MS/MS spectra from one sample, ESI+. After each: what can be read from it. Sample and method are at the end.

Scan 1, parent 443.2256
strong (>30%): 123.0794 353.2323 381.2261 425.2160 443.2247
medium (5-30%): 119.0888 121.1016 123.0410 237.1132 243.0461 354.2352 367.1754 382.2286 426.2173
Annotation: Fragments with one fitting formula: 121.1016 C9H13+. Eluted at 4.2 min.

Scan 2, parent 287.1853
strong (>30%): 113.0593 [C6H9O2+]
medium (5-30%): 81.0725 97.0645 [C6H9O+] 107.0840 111.0448 115.0373 119.0848 [C9H11+] 123.0781 131.0843 [C10H11+] 135.0781 155.0849 [C12H11+] 181.0987 237.1496 285.1062
Annotation: C15H27O5+; most likely C15H26O5 as [M+H]+. No structure assigned. Eluted at 4.2 min.

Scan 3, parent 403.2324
strong (>30%): 209.1899 [C14H25O+] 255.1955 [C15H27O3+]
medium (5-30%): 97.1012 [C7H13+] 109.1003 [C8H13+] 121.1009 [C9H13+] 135.1163 [C10H15+] 191.1798 [C14H23+] 210.1930 219.1747 [C15H23O+] 237.1850 [C15H25O2+] 247.1702 256.1994 265.1797 [C16H25O3+] 357.2169
Annotation: C20H35O8+; most likely C20H34O8 as [M+H]+. No structure assigned. Eluted at 4.2 min.
Possible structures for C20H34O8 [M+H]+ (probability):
- CCCCCCCCCCC(C(=O)O)C1(C(=O)OCC(O)CO)CCC(=O)O1, p=36%
- something else, p=64%

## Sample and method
Organism: Tetracladium marchalianum
Instrument: impact HD
Preparation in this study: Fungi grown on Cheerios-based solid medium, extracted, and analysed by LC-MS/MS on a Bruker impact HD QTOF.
Material: fungal culture extract
Medium: Cheerios-based medium
Project: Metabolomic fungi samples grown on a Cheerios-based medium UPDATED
